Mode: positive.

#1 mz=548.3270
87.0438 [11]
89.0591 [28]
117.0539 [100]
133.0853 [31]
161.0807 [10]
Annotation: [M+NH4]+ of C23H46O13, probably COC(=O)COCCOCCOCCOCCOCCOCCOCCOCCOCCOCCO. RT 4.5 min.
Peak formulas, by exact mass: 87.0438 C4H7O2+; 89.0591 C4H9O2+ (*CCOCCO); 117.0539 C5H9O3+; 133.0853 C6H13O3+ (*CCOCCOCCO); 161.0807 C7H13O4+
Candidates for C23H46O13 [M+NH4]+, with the chance of each: COC(=O)COCCOCCOCCOCCOCCOCCOCCOCCOCCOCCO (73%); O=C(O)CCOCCOCCOCCOCCOCCOCCOCCOCCOCCOCCO (4%); none of these (23%)

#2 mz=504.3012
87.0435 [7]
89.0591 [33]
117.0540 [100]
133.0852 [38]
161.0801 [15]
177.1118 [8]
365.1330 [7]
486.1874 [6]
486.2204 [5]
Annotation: [M+NH4]+ of C21H42O12, probably COC(=O)COCCOCCOCCOCCOCCOCCOCCOCCOCCO. Class: Carboxylic acids and derivatives. RT 4.3 min.
Peak formulas, by exact mass: 87.0435 C4H7O2+; 89.0591 C4H9O2+ (*CCOCCO); 117.0540 C5H9O3+; 133.0852 C6H13O3+ (*CCOCCOCCO); 161.0801 C7H13O4+; 177.1118 C8H17O4+ (*CCOCCOCCOCCO)
Candidates for C21H42O12 [M+NH4]+, with the chance of each: COC(=O)COCCOCCOCCOCCOCCOCCOCCOCCOCCO (77%); none of these (23%)

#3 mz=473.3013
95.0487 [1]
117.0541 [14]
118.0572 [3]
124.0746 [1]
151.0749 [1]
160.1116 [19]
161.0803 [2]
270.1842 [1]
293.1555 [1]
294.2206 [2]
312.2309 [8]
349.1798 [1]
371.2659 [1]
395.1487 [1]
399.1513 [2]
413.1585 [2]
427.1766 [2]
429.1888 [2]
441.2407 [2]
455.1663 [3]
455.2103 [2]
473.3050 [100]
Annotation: Low-mass fragments fit 161.0803 C7H13O4+, 160.1116 C11H14N+, 151.0749 C9H11O2+, 117.0541 C5H9O3+, 95.0487 C6H7O+. Candidate ion formulas, none certain: C27H41N2O5+, score 0.32. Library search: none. RT 4.7 min.

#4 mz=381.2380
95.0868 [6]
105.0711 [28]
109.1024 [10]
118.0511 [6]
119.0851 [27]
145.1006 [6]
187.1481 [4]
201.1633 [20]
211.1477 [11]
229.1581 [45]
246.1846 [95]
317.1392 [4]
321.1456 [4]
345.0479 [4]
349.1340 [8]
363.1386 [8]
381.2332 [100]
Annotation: Low-mass fragments fit 145.1006 C11H13+, 119.0851 C9H11+. No confident formula. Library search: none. RT 4.7 min.

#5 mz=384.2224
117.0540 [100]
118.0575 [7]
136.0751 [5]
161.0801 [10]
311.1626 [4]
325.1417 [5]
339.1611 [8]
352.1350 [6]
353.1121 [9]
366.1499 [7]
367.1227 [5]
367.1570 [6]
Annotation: Low-mass fragments fit 161.0801 C7H13O4+, 136.0751 C8H10NO+, 117.0540 C5H9O3+. Candidate ion formulas, none certain: C16H34NO9+, score 0.09. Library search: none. RT 4.3 min.

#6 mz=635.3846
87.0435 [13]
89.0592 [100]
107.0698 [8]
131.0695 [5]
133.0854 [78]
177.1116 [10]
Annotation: [M+H]+ of C28H58O15, probably HO-PEG14-OH, OCCOCCOCCOCCOCCOCCOCCOCCOCCOCCOCCOCCOCCOCCO. Class: Organooxygen compounds. RT 4.3 min.
Peak formulas, by exact mass: 87.0435 C4H7O2+; 89.0592 C4H9O2+ (*CCOCCO); 107.0698 C4H11O3+ (*OCCOCCO); 131.0695 C6H11O3+; 133.0854 C6H13O3+ (*CCOCCOCCO); 177.1116 C8H17O4+ (*CCOCCOCCOCCO)
Candidates for C28H58O15 [M+H]+, with the chance of each: HO-PEG14-OH, OCCOCCOCCOCCOCCOCCOCCOCCOCCOCCOCCOCCOCCOCCO (83%); none of these (17%)

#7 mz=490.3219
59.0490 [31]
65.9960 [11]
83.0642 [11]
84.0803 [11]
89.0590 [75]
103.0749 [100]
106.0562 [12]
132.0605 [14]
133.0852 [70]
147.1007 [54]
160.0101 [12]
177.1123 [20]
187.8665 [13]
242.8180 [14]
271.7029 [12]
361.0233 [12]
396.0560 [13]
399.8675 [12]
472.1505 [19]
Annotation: [M+NH4]+ of C21H44O11, probably COCCOCCOCCOCCOCCOCCOCCOCCOCCOCCO. RT 4.2 min.
Peak formulas, by exact mass: 59.0490 C3H7O+; 89.0590 C4H9O2+; 103.0749 C5H11O2+ (*CCOCCOC); 133.0852 C6H13O3+; 147.1007 C7H15O3+ (*CCOCCOCCOC); 177.1123 C8H17O4+
Candidates for C21H44O11 [M+NH4]+, with the chance of each: COCCOCCOCCOCCOCCOCCOCCOCCOCCOCCO (71%); none of these (29%)

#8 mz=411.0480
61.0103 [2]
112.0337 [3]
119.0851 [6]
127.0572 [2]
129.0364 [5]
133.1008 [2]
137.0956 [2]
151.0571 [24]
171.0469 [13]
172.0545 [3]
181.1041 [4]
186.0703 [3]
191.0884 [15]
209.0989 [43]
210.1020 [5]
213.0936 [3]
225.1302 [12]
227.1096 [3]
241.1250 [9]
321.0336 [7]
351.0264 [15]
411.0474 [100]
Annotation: Precursor loses C2H4O2 to 351.0264. Low-mass fragments fit 119.0851 C9H11+. Candidate ion formulas, none certain: C16H20BrN4O2S+, score 0.24. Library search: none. RT 4.7 min.

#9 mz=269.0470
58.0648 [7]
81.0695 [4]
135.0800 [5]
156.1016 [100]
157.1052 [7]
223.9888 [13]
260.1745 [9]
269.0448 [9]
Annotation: Precursor loses C2H7N to 223.9888. Low-mass fragments fit 135.0800 C9H11O+, 58.0648 C3H8N+. No confident formula. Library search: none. RT 4.4 min.

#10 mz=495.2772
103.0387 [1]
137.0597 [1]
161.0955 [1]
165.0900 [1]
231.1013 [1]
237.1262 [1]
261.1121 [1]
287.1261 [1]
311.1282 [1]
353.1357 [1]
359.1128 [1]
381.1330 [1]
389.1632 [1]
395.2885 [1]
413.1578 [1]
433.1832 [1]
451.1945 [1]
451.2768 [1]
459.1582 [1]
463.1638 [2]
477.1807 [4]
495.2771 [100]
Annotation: The ion is C21H44NaO11+. This ion alone may not settle the call. RT 4.3 min.

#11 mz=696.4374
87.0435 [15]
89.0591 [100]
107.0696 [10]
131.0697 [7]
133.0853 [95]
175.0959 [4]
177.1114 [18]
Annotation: [M+NH4]+ of C30H62O16, probably HO-PEG15-OH, OCCOCCOCCOCCOCCOCCOCCOCCOCCOCCOCCOCCOCCOCCOCCO. Class: Organooxygen compounds. RT 4.4 min.
Peak formulas, by exact mass: 87.0435 C4H7O2+; 89.0591 C4H9O2+ (*CCOCCO); 107.0696 C4H11O3+ (*OCCOCCO); 131.0697 C6H11O3+; 133.0853 C6H13O3+ (*CCOCCOCCO); 175.0959 C8H15O4+; 177.1114 C8H17O4+ (*CCOCCOCCOCCO)
Candidates for C30H62O16 [M+NH4]+, with the chance of each: HO-PEG15-OH, OCCOCCOCCOCCOCCOCCOCCOCCOCCOCCOCCOCCOCCOCCOCCO (89%); none of these (11%)

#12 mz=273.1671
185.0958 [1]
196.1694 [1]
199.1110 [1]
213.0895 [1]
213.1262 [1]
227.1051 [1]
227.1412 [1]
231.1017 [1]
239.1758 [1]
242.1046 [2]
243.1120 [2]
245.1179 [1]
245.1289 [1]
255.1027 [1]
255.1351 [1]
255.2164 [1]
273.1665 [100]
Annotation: The ion is C12H26NaO5+. This ion alone may not settle the call. RT 4.2 min.

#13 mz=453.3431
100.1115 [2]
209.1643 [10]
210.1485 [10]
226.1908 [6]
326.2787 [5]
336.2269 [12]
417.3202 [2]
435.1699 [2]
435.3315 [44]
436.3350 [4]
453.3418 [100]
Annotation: [M+H]+ of C24H44N4O4; best candidate, uncertain: O=C1CCCCC(=O)NCCCCCCNC(=O)CCCCC(=O)NCCCCCCN1. Class: Lactams. RT 4.2 min.
Peak formulas, by exact mass: 100.1115 C6H14N+; 209.1643 C12H21N2O+; 210.1485 C12H20NO2+; 226.1908 C12H24N3O+; 326.2787 C18H36N3O2+ (loss of C6H9NO2); 336.2269 C18H30N3O3+ (loss of C6H15NO); 417.3202 C24H41N4O2+ (loss of 2 H2O); 435.3315 C24H43N4O3+ (loss of H2O); 453.3418 C24H45N4O4+ (precursor)
Candidates for C24H44N4O4 [M+H]+, with the chance of each: O=C1CCCCC(=O)NCCCCCCNC(=O)CCCCC(=O)NCCCCCCN1 (62%); O=C1CCCCCNC(=O)CCCCCNC(=O)CCCCCNC(=O)CCCCCN1 (8%); none of these (30%)

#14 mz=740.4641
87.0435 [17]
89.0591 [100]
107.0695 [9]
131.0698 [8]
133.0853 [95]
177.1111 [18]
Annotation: [M+NH4]+ of C32H66O17, probably HO-PEG16-OH, OCCOCCOCCOCCOCCOCCOCCOCCOCCOCCOCCOCCOCCOCCOCCOCCO. Class: Organooxygen compounds. RT 4.5 min.
Peak formulas, by exact mass: 87.0435 C4H7O2+; 89.0591 C4H9O2+ (*CCOCCO); 107.0695 C4H11O3+ (*OCCOCCO); 131.0698 C6H11O3+; 133.0853 C6H13O3+ (*CCOCCOCCO); 177.1111 C8H17O4+ (*CCOCCOCCOCCO)
Candidates for C32H66O17 [M+NH4]+, with the chance of each: HO-PEG16-OH, OCCOCCOCCOCCOCCOCCOCCOCCOCCOCCOCCOCCOCCOCCOCCOCCO (83%); none of these (17%)

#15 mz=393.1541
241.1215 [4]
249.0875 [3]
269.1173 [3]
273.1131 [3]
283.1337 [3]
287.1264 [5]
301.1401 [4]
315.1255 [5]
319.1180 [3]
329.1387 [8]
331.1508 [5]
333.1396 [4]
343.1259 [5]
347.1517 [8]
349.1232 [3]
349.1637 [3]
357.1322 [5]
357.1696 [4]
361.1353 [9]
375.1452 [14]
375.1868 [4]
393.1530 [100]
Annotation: The ion is C20H25O8+. This scan alone may not settle the call. RT 4.6 min.

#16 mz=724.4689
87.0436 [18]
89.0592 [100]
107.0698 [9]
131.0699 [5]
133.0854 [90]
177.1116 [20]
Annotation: Ion formula probably C32H70NO16+. RT 4.4 min.
Peak formulas, by exact mass: 87.0436 C4H7O2+; 89.0592 C4H9O2+; 107.0698 C4H11O3+; 131.0699 C6H11O3+; 133.0854 C6H13O3+; 177.1116 C8H17O4+
Candidates for C32H66O16 [M+NH4]+, with the chance of each: OCCOCCOCCOCCOCCOCCOCCOCCCCOCCOCCOCCOCCOCCOCCOCCO (in silico) (11%); CCOCCOCCOCCOCCOCCOCCOCCOCCOCCOCCOCCOCCOCCOCCOCCO (4%); none of these (85%)

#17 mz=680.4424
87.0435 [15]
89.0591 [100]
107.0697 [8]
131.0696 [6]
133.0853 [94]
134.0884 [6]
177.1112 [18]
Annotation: Likely formula C30H62O15 ([M+NH4]+, ion C30H66NO15+). Class: Organooxygen compounds. RT 4.3 min.
Peak formulas, by exact mass: 87.0435 C4H7O2+; 89.0591 C4H9O2+; 107.0697 C4H11O3+; 131.0696 C6H11O3+; 133.0853 C6H13O3+; 177.1112 C8H17O4+
Candidates for C30H62O15 [M+NH4]+, with the chance of each: CCOCCOCCOCCOCCOCCOCCOCCOCCOCCOCCOCCOCCOCCOCCO (43%); OCCOCCOCCOCCOCCOCCOCCCCOCCOCCOCCOCCOCCOCCOCCO (17%); none of these (40%)

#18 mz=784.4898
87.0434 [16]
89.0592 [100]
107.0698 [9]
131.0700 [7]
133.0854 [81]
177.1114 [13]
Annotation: [M+NH4]+ of C34H70O18, probably HO-PEG17-OH, OCCOCCOCCOCCOCCOCCOCCOCCOCCOCCOCCOCCOCCOCCOCCOCCOCCO. Class: Organooxygen compounds. RT 4.6 min.
Peak formulas, by exact mass: 87.0434 C4H7O2+; 89.0592 C4H9O2+ (*CCOCCO); 107.0698 C4H11O3+ (*OCCOCCO); 131.0700 C6H11O3+; 133.0854 C6H13O3+ (*CCOCCOCCO); 177.1114 C8H17O4+ (*CCOCCOCCOCCO)
Candidates for C34H70O18 [M+NH4]+, with the chance of each: HO-PEG17-OH, OCCOCCOCCOCCOCCOCCOCCOCCOCCOCCOCCOCCOCCOCCOCCOCCOCCO (87%); none of these (13%)

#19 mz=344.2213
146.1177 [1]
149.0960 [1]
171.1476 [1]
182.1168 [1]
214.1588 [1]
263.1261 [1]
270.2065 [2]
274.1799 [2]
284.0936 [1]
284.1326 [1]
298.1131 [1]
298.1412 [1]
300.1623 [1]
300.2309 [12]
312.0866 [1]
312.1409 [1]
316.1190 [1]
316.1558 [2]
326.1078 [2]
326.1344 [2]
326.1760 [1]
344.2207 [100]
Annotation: Ion formula probably C21H30NO3+. This scan alone may not settle the call. RT 4.5 min.

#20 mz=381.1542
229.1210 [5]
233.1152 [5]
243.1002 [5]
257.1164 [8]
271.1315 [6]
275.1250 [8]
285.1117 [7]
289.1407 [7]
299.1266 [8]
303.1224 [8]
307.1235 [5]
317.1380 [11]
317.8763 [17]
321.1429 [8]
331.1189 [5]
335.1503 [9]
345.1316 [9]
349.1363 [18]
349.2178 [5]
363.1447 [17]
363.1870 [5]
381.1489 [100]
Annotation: Precursor loses 2 H2O to 345.1316, CH2O2 + H2O to 317.1380. No confident formula. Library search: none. RT 4.5 min.

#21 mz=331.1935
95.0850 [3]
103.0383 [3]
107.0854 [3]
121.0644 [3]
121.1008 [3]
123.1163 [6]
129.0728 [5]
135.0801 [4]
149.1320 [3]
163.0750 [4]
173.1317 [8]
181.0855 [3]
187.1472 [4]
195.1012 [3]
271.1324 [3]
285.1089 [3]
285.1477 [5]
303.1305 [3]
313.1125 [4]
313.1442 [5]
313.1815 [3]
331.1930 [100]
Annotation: Precursor loses H2O to 313.1815. Low-mass fragments fit 173.1317 C13H17+, 149.1320 C11H17+, 123.1163 C9H15+, 121.1008 C9H13+, 121.0644 C8H9O+, 107.0854 C8H11+, 103.0383 C4H7O3+, 95.0850 C7H11+. No confident formula. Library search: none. RT 4.6 min.

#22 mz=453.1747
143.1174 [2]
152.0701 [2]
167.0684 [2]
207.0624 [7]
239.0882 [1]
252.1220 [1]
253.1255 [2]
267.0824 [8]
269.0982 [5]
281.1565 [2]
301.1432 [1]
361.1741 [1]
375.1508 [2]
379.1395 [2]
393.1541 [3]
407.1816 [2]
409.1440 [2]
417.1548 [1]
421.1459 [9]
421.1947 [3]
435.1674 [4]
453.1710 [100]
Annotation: Ion formula probably C21H26N4NaO6+. RT 4.5 min.
Peak formulas, by exact mass: 143.1174 C7H15N2O+; 152.0701 C8H10NO2+; 167.0684 C7H9N3O2+•; 239.0882 C10H16NaO5+; 252.1220 C13H18NO4+; 253.1255 C9H18N4NaO3+; 267.0824 C11H16NaO6+ (loss of C10H10N4); 269.0982 C11H18NaO6+ (loss of C10H8N4); 361.1741 C19H25N2O5+ (loss of C2HN2NaO); 375.1508 C17H24N2NaO6+ (loss of C4H2N2); 379.1395 C20H19N4O4+ (loss of CH7NaO2); 393.1541 C21H21N4O4+ (loss of H5NaO2); 421.1459 C20H22N4NaO5+ (loss of CH4O); 453.1710 C21H26N4NaO6+ (precursor)

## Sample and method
Source given for the study: environmental samples
MS platform: LTQ Orbitrap Elite
Extract: PPL solid-phase extraction
Method: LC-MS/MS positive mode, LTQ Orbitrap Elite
Setting: surf zone
Material: seawater or river water
Latitude and longitude as deposited: 32.87 N, 117.26 W
Data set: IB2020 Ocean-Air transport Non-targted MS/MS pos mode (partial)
